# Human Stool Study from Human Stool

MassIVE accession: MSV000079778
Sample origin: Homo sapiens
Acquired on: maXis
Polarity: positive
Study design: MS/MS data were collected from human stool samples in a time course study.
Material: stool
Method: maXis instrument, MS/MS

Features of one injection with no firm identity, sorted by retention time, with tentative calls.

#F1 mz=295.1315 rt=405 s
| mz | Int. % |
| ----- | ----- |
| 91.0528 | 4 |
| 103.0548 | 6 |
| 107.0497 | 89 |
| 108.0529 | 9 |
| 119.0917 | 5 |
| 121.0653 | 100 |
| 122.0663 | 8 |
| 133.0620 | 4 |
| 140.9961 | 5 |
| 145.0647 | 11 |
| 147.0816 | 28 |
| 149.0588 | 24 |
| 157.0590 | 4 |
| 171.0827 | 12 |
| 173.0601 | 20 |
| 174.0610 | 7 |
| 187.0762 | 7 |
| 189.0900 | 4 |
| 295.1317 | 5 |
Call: Likely formula C19H18O3 ([M+H]+, ion C19H19O3+). Estimated probability 0.71.
Peak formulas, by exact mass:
  103.0548 C8H7+
  107.0497 C7H7O+
  121.0653 C8H9O+
  145.0647 C10H9O+
  147.0816 C10H11O+
  173.0601 C11H9O2+
  187.0762 C12H11O2+
  295.1317 C19H19O3+ (precursor)

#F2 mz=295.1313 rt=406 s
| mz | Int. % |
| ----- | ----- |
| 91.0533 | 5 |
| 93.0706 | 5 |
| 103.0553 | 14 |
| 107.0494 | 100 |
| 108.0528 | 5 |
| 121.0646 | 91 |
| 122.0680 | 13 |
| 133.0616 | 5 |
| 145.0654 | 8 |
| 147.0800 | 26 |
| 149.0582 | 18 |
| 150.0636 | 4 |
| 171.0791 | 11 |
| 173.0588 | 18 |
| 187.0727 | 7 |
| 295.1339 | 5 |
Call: Likely formula C19H18O3 ([M+H]+, ion C19H19O3+). Estimated probability 0.73.
Peak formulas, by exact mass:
  91.0533 C7H7+
  93.0706 C7H9+
  103.0553 C8H7+
  107.0494 C7H7O+
  121.0646 C8H9O+
  145.0654 C10H9O+
  147.0800 C10H11O+
  295.1339 C19H19O3+ (precursor)

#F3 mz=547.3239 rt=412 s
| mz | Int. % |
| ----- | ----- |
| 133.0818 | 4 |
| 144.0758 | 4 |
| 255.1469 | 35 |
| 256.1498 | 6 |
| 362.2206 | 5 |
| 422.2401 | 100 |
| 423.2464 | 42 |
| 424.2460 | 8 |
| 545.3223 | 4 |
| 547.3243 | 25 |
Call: Likely formula C32H42N4O4 ([M+H]+, ion C32H43N4O4+).

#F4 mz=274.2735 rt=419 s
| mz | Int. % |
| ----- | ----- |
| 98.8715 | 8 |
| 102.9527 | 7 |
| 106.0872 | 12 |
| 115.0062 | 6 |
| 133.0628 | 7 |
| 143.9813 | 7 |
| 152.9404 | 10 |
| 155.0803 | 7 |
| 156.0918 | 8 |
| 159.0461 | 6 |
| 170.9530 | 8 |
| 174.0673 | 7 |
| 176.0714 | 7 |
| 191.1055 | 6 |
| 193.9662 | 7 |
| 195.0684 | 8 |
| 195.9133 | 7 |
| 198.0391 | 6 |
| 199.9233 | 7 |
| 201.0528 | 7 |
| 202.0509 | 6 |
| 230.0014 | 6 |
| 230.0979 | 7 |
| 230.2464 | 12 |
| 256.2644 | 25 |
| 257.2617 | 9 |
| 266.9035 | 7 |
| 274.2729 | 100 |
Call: Composition C16H36NO2+; not identified further.

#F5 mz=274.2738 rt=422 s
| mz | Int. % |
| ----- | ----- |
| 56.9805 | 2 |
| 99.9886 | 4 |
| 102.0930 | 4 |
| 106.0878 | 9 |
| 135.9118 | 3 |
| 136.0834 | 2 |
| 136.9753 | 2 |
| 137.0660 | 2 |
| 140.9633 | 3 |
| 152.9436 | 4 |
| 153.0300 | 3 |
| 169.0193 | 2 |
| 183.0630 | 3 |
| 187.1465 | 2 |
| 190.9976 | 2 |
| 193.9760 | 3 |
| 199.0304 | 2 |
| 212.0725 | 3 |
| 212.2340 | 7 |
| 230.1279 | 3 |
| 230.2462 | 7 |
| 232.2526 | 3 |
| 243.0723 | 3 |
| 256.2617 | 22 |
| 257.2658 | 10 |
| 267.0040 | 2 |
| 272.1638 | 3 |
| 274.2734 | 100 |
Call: Composition C16H36NO2+; not identified further.

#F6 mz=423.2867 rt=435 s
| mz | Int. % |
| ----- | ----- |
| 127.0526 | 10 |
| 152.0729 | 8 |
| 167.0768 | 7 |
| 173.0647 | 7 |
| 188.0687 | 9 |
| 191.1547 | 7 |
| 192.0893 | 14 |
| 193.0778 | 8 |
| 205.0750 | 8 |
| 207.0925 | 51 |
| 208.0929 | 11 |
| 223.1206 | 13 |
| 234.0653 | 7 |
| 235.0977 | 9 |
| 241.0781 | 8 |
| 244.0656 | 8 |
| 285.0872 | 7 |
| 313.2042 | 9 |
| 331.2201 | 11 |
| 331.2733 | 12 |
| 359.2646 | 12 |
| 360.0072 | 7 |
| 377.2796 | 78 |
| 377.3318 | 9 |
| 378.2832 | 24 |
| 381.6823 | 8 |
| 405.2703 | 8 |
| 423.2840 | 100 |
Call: Tentative composition C23H39N2O5+. This scan alone may not settle the call. Estimated probability 0.74.
Peak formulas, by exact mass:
  191.1547 C12H19N2+
  192.0893 C10H12N2O2+•
  193.0778 C13H9N2+
  205.0750 C11H11NO3+•
  207.0925 C14H11N2+
  223.1206 C12H17NO3+•
  235.0977 C13H15O4+
  377.2796 C22H37N2O3+
  423.2840 C23H39N2O5+ (precursor)

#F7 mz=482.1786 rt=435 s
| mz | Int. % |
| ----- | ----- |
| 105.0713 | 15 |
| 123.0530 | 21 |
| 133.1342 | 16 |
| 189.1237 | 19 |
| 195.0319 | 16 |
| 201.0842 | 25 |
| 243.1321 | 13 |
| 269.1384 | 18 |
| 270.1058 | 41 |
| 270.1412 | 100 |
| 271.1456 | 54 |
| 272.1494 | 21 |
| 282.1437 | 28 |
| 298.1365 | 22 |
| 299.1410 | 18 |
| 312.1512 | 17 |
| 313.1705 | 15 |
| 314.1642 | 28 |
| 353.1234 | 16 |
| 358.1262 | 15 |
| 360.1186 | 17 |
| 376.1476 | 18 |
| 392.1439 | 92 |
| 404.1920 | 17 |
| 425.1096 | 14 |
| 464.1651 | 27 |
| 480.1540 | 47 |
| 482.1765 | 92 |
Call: Low-mass fragments fit 133.1342 C6H17N2O+, 105.0713 C8H9+.

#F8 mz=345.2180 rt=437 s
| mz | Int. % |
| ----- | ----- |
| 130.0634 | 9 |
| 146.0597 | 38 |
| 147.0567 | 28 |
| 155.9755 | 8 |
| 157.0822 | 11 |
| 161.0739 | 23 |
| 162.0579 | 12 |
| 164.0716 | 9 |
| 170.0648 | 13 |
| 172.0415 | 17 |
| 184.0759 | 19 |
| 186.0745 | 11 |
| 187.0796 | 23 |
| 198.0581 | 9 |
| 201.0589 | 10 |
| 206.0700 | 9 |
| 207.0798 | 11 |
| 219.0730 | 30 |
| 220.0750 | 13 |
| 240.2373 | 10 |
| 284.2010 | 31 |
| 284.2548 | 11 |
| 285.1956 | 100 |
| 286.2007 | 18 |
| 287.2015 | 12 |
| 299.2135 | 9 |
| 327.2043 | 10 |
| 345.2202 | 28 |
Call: Likely formula C20H28N2O3 ([M+H]+, ion C20H29N2O3+). This scan alone may not settle the call. Estimated probability 0.70.
Peak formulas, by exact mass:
  146.0597 C9H8NO+
  147.0567 C8H7N2O+
  164.0716 C9H10NO2+
  184.0759 C12H10NO+
  284.2010 C19H26NO+
  285.1956 C18H25N2O+
  287.2015 C19H27O2+
  299.2135 C19H27N2O+
  345.2202 C20H29N2O3+ (precursor)
